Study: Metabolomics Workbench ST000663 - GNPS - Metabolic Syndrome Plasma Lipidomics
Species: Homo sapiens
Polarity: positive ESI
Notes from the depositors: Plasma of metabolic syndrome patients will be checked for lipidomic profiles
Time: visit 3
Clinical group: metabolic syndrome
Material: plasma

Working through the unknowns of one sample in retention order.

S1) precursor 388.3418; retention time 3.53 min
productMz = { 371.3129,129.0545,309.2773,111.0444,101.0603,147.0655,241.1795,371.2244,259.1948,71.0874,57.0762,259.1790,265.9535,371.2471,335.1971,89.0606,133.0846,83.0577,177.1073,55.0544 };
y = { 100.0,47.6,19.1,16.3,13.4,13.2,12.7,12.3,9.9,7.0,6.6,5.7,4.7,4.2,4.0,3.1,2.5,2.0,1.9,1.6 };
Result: Composition C22H46NO4+; not identified further. Another ion of the same compound would help confirm this.

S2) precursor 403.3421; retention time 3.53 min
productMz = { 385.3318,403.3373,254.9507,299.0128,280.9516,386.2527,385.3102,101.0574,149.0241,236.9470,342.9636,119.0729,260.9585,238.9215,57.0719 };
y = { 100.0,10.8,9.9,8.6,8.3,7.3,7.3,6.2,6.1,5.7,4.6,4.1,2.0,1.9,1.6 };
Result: Tentative composition C23H47O5+. A better scan would help confirm this. Confidence 0.71.
Assigned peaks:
385.3318 C23H45O4+ (H2O lost)
403.3373 C23H47O5+ precursor
Ranked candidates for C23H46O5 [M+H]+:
[2-hydroxy-3-(2-hydroxyethoxy)propyl] octadecanoate, CCCCCCCCCCCCCCCCCC(=O)OCC(O)COCCO: 0.08
1,2,3,5-tetrahydroxytricosan-4-one, CCCCCCCCCCCCCCCCCCC(O)C(=O)C(O)C(O)CO: 0.03
other: 0.89

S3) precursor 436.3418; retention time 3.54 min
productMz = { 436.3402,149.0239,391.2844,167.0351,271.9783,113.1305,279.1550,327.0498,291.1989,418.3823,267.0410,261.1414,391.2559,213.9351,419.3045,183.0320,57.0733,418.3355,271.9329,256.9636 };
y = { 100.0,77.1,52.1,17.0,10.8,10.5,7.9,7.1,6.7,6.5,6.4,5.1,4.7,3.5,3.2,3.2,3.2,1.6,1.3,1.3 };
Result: Tentative composition C26H46NO4+. A better scan would help confirm this. Confidence 0.83.
Assigned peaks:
149.0239 C8H5O3+
167.0351 C8H7O4+
391.2844 C24H39O4+ (C2H7N lost)
436.3402 C26H46NO4+ precursor
Ranked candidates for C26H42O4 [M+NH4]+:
Dinonyl phthalate, CCCCCCCCCOC(=O)c1ccccc1C(=O)OCCCCCCCCC: 0.08
Octyl decyl phthalate, CCCCCCCCCCOC(=O)c1ccccc1C(=O)OCCCCCCCC: 0.05
other: 0.87

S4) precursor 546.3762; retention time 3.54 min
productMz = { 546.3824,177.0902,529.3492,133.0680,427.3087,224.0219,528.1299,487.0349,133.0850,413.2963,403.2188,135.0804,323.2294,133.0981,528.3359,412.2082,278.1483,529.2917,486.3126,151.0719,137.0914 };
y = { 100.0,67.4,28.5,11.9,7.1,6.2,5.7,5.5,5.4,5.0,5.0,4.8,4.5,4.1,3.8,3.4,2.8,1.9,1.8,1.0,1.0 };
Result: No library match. Tentative formulas, best first: C27H52N3O8+ 0.14. Neutral losses: NH3 to 529.3492.

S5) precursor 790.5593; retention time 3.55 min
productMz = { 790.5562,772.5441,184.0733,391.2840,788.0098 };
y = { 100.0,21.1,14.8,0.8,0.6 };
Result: Tentative composition C42H81NO10P+. Likely class: Glycerophospholipids. Confidence 0.64.
Assigned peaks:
184.0733 C5H15NO4P+
772.5441 C42H79NO9P+ (H2O lost)
790.5562 C42H81NO10P+ precursor

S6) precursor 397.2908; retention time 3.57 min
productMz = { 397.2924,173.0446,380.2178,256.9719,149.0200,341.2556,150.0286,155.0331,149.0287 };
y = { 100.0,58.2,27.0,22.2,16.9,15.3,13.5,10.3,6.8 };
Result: Tentative composition C21H42NaO5+.

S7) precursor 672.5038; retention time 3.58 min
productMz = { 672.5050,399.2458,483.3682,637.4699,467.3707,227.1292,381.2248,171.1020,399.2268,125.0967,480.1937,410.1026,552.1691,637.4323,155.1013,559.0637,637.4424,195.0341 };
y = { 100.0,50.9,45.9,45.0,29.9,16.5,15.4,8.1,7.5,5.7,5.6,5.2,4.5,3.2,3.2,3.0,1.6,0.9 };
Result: Composition C37H70NO9+; not identified further. Likely class: Glycerolipids. A better scan would help confirm this. Confidence 0.96.
Assigned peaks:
125.0967 C8H13O+
171.1020 C9H15O3+
227.1292 C12H19O4+
399.2268 C20H33NO7+•
467.3707 C28H51O5+
483.3682 C28H51O6+ (C9H19NO3 lost)
637.4699 C37H65O8+ (H2O + NH3 lost)
672.5050 C37H70NO9+ precursor

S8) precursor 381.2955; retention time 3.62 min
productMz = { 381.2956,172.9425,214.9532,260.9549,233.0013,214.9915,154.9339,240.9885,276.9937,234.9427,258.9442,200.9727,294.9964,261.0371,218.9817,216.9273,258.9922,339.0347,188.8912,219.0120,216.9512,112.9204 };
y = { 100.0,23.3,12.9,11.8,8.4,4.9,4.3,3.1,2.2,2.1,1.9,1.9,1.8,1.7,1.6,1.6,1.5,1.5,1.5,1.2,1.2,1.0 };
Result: Composition C21H42NaO4+; not identified further. Another ion of the same compound would help confirm this.

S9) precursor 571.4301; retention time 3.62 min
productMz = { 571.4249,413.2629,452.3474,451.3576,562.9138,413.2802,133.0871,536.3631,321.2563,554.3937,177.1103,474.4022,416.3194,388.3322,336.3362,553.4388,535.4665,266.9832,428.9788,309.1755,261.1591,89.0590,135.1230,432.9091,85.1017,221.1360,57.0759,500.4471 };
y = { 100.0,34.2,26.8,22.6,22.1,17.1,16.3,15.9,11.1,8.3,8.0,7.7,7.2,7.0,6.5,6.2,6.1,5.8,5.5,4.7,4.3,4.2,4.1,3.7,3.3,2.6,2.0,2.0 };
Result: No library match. No confident formula. Fragments with one fitting formula: 89.0590 C4H9O2+, 85.1017 C6H13+.

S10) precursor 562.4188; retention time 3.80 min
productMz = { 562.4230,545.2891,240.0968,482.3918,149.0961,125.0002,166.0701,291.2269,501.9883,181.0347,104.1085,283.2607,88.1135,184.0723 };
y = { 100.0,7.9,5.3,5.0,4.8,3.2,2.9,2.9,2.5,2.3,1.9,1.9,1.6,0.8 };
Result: Tentative composition C30H61NO6P+. A better scan would help confirm this.

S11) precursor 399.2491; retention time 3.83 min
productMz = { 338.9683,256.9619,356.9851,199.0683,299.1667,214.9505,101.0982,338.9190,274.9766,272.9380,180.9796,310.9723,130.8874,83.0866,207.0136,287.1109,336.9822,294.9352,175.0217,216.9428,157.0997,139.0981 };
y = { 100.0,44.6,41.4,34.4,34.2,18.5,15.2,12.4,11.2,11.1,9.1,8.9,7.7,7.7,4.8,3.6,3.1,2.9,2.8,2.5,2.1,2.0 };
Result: Tentative composition C18H40O7P+. Some main peaks are unassigned, so the spectrum may be mixed.

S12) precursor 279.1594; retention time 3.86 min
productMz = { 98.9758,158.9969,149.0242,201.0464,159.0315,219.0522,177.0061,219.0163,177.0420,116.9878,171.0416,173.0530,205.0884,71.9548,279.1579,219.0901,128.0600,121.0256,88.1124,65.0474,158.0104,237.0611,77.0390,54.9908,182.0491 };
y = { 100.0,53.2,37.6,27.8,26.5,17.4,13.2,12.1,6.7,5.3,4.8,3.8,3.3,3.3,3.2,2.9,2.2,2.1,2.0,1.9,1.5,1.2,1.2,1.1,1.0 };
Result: Likely calcium adduct ion: CaC10H27N2O4+. Confidence 0.73.

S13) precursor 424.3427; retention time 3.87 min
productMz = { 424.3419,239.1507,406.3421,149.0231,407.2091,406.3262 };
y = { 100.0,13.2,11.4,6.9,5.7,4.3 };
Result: Tentative composition C25H46NO4+. A better scan would help confirm this.

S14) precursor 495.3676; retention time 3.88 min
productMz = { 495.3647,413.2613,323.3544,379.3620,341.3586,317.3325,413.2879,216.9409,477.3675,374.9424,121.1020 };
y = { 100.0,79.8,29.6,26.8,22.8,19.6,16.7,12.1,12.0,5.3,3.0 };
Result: Composition C29H51O6+; not identified further. Another ion of the same compound would help confirm this.

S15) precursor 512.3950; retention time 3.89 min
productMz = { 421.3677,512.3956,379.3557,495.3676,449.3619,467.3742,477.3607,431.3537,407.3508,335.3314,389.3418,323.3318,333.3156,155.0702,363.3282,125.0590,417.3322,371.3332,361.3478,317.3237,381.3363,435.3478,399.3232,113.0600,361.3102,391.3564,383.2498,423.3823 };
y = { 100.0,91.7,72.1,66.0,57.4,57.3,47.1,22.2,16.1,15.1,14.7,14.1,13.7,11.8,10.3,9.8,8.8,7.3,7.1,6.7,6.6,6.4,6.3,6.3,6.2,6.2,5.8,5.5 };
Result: C29H54NO6+; most likely C29H50O6 as [M+NH4]+. No structure assigned. Confidence 0.88.
Assigned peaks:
113.0600 C6H9O2+
125.0590 C7H9O2+
155.0702 C8H11O3+
323.3318 C22H43O+ (C7H11NO5 lost)
333.3156 C23H41O+ (C6H13NO5 lost)
335.3314 C23H43O+ (C6H11NO5 lost)
361.3102 C24H41O2+ (C5H13NO4 lost)
361.3478 C25H45O+ (C4H9NO5 lost)
363.3282 C24H43O2+ (C5H11NO4 lost)
371.3332 C26H43O+ (C3H11NO5 lost)
379.3557 C25H47O2+ (C4H7NO4 lost)
381.3363 C24H45O3+ (C5H9NO3 lost)
389.3418 C26H45O2+ (C3H9NO4 lost)
391.3564 C26H47O2+ (C3H7NO4 lost)
399.3232 C27H43O2+ (C2H11NO4 lost)
407.3508 C26H47O3+ (C3H7NO3 lost)
421.3677 C27H49O3+ (C2H5NO3 lost)
423.3823 C27H51O3+ (C2H3NO3 lost)
431.3537 C28H47O3+ (CH7NO3 lost)
435.3478 C27H47O4+ (C2H7NO2 lost)
449.3619 C28H49O4+ (CH5NO2 lost)
467.3742 C28H51O5+ (CH3NO lost)
477.3607 C29H49O5+ (H2O + NH3 lost)
495.3676 C29H51O6+ (NH3 lost)
512.3956 C29H54NO6+ precursor

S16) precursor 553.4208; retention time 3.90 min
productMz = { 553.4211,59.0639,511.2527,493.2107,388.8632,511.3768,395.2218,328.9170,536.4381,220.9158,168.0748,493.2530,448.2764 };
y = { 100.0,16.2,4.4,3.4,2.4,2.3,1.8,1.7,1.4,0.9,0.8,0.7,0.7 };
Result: Tentative composition C31H57N2O6+. Another ion of the same compound would help confirm this.

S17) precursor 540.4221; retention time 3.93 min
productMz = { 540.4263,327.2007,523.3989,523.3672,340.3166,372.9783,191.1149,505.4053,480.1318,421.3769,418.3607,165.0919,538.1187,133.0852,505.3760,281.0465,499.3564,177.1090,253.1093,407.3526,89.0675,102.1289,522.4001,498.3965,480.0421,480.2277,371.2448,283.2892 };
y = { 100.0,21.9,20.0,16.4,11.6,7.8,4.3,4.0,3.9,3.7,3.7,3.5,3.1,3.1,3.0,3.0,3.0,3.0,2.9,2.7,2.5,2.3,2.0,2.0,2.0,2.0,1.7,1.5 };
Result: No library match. No confident formula. Neutral losses: NH3 to 523.3989. Fragments with one fitting formula: 102.1289 C6H16N+.

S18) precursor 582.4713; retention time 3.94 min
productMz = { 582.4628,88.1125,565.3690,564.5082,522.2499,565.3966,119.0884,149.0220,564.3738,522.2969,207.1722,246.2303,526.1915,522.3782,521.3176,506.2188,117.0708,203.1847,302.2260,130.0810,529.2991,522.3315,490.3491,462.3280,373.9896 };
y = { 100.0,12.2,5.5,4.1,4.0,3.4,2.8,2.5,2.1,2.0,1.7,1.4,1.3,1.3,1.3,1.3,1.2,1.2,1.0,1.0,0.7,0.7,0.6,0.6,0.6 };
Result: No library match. No confident formula. Fragments with one fitting formula: 117.0708 C9H9+, 88.1125 C5H14N+.

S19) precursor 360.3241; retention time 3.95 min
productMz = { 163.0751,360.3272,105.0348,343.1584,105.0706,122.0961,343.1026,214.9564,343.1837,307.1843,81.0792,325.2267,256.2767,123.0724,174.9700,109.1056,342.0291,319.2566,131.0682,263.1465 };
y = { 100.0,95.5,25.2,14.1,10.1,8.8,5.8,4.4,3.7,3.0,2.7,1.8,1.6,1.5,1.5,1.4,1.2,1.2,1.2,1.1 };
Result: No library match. No confident formula. Fragments with one fitting formula: 122.0961 C8H12N+, 105.0706 C8H9+.
